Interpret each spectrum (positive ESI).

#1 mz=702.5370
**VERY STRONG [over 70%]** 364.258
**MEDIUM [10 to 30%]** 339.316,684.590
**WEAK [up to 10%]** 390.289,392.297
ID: Best ion formula, uncertain: C39H77NO7P+. Class: Glycerophospholipids. Estimated probability 0.85. It comes off at 58.6 min.
Assigned peaks: 364.258 C22H36O4+•

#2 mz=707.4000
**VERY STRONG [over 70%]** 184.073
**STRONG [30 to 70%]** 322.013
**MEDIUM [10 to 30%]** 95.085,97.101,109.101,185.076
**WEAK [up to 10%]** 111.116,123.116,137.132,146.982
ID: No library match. Ranked ion formulas (unconfirmed): C44H55N2O6+ (84% of fragment height). Fragments with one fitting formula: 137.132 C10H17+, 123.116 C9H15+, 111.116 C8H15+, 109.101 C8H13+, 97.101 C7H13+, 95.085 C7H11+. It comes off at 58.5 min.

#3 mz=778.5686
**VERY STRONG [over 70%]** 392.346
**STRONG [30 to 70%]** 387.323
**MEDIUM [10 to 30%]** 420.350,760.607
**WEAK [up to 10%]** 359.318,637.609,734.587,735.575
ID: Ion formula C45H81NO7P+; adduct and structure open. This scan alone may not settle the call. It comes off at 59.7 min.

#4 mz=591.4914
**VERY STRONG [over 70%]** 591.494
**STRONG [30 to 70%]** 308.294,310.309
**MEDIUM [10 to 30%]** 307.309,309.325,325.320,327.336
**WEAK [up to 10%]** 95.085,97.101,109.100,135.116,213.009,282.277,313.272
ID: Best ion formula, uncertain: C35H68NaO5+. Much of the strong signal is not assigned to this ion. It comes off at 61.3 min.

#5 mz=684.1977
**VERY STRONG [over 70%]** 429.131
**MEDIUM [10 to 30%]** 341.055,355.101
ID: Reads as siloxane background ion. This scan alone may not settle the call. Estimated probability 0.93. It comes off at 61.3 min.

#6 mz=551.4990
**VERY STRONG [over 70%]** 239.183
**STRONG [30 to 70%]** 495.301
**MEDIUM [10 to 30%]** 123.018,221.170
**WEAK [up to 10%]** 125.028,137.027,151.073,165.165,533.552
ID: Ion formula C35H67O4+; adduct and structure open. This scan alone may not settle the call. It comes off at 61.1 min.

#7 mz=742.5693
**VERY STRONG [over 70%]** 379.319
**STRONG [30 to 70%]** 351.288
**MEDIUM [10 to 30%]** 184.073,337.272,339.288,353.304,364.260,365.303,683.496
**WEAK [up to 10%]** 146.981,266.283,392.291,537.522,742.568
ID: Best ion formula, uncertain: C42H81NO7P+. Estimated probability 0.86. It comes off at 60.0 min.
Assigned peaks: 742.568 precursor; 683.496 C39H72O7P+ (C3H9N lost); 537.522 C35H69O3+; 392.291 C20H43NO4P+; 379.319 C24H43O3+; 365.303 C23H41O3+; 364.260 C18H39NO4P+; 353.304 C22H41O3+; 351.288 C22H39O3+; 339.288 C21H39O3+; 337.272 C21H37O3+; 266.283 C18H36N+; 184.073 C5H15NO4P+

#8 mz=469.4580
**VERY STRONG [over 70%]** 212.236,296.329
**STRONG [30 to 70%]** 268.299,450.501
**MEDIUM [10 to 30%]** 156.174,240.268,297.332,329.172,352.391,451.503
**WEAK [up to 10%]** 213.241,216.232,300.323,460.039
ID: Best ion formula, uncertain: C30H61O3+. This scan alone may not settle the call. It comes off at 61.4 min.

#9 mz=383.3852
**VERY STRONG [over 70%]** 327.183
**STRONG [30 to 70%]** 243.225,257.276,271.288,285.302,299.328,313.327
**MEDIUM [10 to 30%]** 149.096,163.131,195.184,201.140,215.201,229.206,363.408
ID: Best ion formula, uncertain: C25H51O2+. This scan alone may not settle the call. Much of the strong signal is not assigned to this ion. It comes off at 59.9 min.

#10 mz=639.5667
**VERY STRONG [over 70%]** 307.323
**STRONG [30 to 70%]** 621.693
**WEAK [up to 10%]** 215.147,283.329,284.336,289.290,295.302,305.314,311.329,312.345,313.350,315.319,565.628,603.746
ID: Best ion formula, uncertain: C43H75O3+. This scan alone may not settle the call. Much of the strong signal is not assigned to this ion. It comes off at 60.3 min.

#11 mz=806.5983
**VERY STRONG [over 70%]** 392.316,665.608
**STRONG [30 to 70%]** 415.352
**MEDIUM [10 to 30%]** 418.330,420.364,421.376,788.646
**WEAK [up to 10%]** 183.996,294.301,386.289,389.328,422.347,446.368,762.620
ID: Best ion formula, uncertain: C47H85NO7P+. Estimated probability 0.64. It comes off at 60.9 min.
Assigned peaks: 418.330 C26H44NO3+; 392.316 C24H42NO3+

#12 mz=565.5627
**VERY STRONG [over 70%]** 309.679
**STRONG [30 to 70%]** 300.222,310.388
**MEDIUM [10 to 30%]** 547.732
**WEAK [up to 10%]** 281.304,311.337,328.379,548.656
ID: Ion formula C36H73N2O2+; adduct and structure open. This scan alone may not settle the call. Much of the strong signal is not assigned to this ion. It comes off at 60.3 min.

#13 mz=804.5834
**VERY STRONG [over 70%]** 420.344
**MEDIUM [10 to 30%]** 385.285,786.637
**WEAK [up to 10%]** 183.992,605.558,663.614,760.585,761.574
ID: Ion formula C47H83NO7P+; adduct and structure open. Class: Glycerophospholipids. This scan alone may not settle the call. Estimated probability 0.98. It comes off at 60.6 min.
Assigned peaks: 420.344 C26H46NO3+; 385.285 C22H42O3P+

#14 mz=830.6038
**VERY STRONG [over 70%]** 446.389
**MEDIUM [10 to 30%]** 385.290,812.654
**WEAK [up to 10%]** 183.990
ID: Ion formula C49H85NO7P+; adduct and structure open. This scan alone may not settle the call. Estimated probability 0.94. It comes off at 60.8 min.

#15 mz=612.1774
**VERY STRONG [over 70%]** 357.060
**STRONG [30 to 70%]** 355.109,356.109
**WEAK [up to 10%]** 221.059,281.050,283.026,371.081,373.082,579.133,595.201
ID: Reads as siloxane background ion. This scan alone may not settle the call. Estimated probability 0.93. It comes off at 58.7 min.

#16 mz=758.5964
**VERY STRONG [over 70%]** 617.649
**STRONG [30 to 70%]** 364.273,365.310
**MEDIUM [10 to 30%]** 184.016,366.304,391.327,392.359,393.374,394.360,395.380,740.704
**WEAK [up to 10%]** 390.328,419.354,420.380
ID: Best ion formula, uncertain: C43H85NO7P+. This scan alone may not settle the call. It comes off at 61.2 min.

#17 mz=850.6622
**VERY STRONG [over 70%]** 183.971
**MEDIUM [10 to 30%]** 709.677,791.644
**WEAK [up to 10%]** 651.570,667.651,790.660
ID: Best ion formula, uncertain: C50H93NO7P+. This scan alone may not settle the call. It comes off at 61.6 min.

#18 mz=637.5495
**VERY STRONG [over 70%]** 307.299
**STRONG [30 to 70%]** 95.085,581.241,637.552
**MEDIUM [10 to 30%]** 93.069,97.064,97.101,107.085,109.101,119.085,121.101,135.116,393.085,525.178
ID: Best ion formula, uncertain: C43H73O3+. It comes off at 58.8 min.
Assigned peaks: 637.552 precursor; 307.299 C21H39O+; 135.116 C10H15+; 121.101 C9H13+; 119.085 C9H11+; 109.101 C8H13+; 107.085 C8H11+; 97.101 C7H13+; 97.064 C6H9O+; 95.085 C7H11+; 93.069 C7H9+

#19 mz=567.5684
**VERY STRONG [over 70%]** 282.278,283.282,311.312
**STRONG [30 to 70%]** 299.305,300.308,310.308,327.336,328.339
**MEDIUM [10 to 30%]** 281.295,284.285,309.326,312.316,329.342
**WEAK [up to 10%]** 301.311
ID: Ion formula C36H73N2O2+; adduct and structure open. The selected precursor is its M+2 isotope peak. It comes off at 60.4 min.

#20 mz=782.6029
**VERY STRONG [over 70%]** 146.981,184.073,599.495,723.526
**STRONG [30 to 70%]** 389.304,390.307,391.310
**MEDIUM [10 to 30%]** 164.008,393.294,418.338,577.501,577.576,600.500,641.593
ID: Best ion formula, uncertain: C45H85NO7P+. This scan alone may not settle the call. It comes off at 60.1 min.

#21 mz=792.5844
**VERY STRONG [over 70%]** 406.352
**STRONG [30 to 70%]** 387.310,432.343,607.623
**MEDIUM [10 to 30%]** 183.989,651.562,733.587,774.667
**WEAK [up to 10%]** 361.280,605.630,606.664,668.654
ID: Best ion formula, uncertain: C46H83NO7P+. It comes off at 60.1 min.

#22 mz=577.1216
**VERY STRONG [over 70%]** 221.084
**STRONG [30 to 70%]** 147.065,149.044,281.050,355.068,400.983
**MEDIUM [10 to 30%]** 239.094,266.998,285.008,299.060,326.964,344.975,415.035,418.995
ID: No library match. Formula: undetermined. It comes off at 58.8 min.

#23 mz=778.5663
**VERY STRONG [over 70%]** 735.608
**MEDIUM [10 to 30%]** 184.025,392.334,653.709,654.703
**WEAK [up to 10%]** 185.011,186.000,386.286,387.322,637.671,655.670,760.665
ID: Best ion formula, uncertain: C43H82NNaO7P+. This scan alone may not settle the call. Much of the strong signal is not assigned to this ion. It comes off at 61.3 min.

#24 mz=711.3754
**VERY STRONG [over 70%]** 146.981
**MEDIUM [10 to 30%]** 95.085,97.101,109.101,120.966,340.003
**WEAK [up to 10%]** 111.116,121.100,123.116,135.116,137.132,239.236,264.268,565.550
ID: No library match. Formula: undetermined. Fragments with one fitting formula: 123.116 C9H15+, 111.116 C8H15+, 109.101 C8H13+, 97.101 C7H13+, 95.085 C7H11+. It comes off at 61.2 min.

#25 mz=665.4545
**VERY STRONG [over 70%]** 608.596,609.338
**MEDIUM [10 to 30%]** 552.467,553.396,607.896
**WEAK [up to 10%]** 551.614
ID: Best ion formula, uncertain: C42H64O4P+. The selected precursor is its M+2 isotope peak. It comes off at 58.9 min.

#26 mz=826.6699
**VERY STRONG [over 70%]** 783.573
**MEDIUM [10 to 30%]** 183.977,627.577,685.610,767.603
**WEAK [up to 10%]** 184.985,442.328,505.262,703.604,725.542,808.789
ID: Best ion formula, uncertain: C48H92NO9+. This scan alone may not settle the call. Much of the strong signal is not assigned to this ion. It comes off at 60.6 min.

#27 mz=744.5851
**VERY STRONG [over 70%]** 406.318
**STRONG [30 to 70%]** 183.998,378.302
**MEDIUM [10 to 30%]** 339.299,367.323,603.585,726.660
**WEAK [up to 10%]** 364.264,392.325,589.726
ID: Best ion formula, uncertain: C42H83NO7P+. This scan alone may not settle the call. Estimated probability 0.73. It comes off at 61.6 min.
Assigned peaks: 367.323 C26H41N+•

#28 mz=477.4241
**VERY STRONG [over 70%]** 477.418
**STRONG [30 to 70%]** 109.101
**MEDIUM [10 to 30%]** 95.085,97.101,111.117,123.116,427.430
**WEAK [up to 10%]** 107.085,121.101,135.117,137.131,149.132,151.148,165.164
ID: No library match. Formula: undetermined. Fragments with one fitting formula: 165.164 C12H21+, 149.132 C11H17+, 135.117 C10H15+, 123.116 C9H15+, 121.101 C9H13+, 111.117 C8H15+, 109.101 C8H13+, 107.085 C8H11+, 97.101 C7H13+, 95.085 C7H11+. It comes off at 59.9 min.

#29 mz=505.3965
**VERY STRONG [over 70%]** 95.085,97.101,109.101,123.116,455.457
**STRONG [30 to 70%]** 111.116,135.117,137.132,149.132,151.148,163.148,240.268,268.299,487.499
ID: Best ion formula, uncertain: C30H53N2O4+. Estimated probability 0.57. It comes off at 60.1 min.
Assigned peaks: 268.299 C18H38N+; 240.268 C16H34N+; 163.148 C12H19+; 151.148 C11H19+; 149.132 C11H17+; 137.132 C10H17+; 135.117 C10H15+; 123.116 C9H15+; 111.116 C8H15+; 109.101 C8H13+; 97.101 C7H13+; 95.085 C7H11+

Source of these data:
Source: Homo sapiens
MS platform: LTQ Orbitrap Velos
Sample metadata: method: lipidomics, positive mode; treatment: MERS-CoV delta4b mutant infection; material: Calu-3 2B4 cells; time: 7 hours
Project: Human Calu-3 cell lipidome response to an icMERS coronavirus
